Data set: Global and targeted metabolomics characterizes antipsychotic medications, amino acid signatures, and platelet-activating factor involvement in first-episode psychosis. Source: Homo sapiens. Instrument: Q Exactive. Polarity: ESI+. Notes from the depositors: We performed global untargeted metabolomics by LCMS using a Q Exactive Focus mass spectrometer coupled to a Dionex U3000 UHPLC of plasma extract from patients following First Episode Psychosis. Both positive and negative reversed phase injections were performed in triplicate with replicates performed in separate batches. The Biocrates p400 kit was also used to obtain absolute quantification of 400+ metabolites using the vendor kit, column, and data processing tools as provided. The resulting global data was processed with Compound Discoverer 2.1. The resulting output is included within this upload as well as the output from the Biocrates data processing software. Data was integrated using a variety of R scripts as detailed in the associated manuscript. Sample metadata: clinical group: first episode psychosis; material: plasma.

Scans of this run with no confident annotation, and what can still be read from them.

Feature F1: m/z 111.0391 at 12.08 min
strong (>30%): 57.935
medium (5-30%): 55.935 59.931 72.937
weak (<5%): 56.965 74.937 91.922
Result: Likely inorganic or metal-containing ion.

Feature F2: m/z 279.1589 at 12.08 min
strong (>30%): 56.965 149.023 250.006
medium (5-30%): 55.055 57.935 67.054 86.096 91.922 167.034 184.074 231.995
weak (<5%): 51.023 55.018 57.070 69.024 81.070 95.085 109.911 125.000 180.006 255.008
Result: C16H23O4+; most likely C16H22O4 as [M+H]+. No structure assigned. Much of the strong signal is not assigned to this ion.

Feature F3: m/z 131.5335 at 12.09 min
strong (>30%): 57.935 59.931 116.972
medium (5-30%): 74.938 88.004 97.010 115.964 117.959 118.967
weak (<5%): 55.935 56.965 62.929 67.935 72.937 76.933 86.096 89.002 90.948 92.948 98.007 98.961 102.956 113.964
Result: Likely inorganic or metal-containing ion.

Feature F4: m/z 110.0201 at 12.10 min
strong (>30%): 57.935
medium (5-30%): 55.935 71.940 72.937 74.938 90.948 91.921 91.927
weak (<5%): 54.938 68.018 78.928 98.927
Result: Likely inorganic or metal-containing ion.

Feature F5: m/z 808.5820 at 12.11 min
strong (>30%): 86.096 [C5H12N+] 125.000 184.073
medium (5-30%): 60.081 [C3H10N+] 71.073 98.984 185.077 808.581 [precursor]
weak (<5%): 57.070 67.054 [C5H7+] 69.070 81.070 [C6H9+] 87.100 95.085 104.107 [C5H14NO+] 146.982 [C2H5NaO4P+] 540.285 668.216
Result: Tentative composition C44H84NNaO8P+.

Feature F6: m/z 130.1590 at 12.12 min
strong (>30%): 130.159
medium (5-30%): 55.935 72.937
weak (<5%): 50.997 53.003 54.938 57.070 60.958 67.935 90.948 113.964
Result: Tentative composition C8H20N+.

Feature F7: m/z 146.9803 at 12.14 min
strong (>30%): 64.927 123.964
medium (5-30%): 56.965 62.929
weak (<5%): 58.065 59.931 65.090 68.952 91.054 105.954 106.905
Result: Likely inorganic or metal-containing ion.

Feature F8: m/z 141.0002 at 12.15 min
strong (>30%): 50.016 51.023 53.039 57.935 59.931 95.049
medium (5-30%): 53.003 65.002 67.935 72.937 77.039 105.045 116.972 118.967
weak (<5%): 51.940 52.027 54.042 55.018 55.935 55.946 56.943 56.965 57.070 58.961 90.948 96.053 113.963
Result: Ion formula C6H5O2S+; adduct and structure open. Much of the strong signal is not assigned to this ion.

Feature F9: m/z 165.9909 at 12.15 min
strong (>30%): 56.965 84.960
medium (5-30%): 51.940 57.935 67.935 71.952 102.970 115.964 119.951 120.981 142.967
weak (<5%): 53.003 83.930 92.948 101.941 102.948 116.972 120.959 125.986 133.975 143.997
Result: Likely inorganic or metal-containing ion.

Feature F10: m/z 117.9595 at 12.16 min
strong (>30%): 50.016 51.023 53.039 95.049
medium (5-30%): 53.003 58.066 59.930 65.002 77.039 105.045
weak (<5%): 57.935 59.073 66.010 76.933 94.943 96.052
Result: Not annotated.

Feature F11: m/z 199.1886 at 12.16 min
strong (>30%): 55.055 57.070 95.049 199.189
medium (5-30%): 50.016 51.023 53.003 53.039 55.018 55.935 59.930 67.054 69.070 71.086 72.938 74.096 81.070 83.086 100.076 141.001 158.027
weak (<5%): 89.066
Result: C12H24NO+; most likely C12H23NO as [M+H]+. No structure assigned. What was isolated is the M+1 isotope of that ion.

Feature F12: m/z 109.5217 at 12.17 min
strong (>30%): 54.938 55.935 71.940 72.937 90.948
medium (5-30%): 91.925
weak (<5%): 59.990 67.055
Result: Likely inorganic or metal-containing ion.

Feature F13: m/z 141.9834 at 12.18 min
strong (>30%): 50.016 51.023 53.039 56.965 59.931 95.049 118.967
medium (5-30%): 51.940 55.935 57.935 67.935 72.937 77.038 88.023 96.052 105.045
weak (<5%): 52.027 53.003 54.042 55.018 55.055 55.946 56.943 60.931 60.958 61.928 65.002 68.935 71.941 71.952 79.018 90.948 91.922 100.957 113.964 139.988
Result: No confident match or formula.

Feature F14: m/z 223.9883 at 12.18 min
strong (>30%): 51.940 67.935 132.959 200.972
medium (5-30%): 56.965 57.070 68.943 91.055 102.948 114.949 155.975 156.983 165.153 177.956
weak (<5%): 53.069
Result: Likely inorganic or metal-containing ion.

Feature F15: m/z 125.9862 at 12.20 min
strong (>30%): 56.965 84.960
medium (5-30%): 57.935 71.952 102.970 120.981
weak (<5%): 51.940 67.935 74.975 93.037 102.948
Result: Likely inorganic or metal-containing ion.

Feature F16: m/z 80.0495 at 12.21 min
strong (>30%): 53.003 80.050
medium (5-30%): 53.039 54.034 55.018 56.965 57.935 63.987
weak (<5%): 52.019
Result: Tentative composition C5H6N+. The call may need more than this one scan. Much of the strong signal is not assigned to this ion.
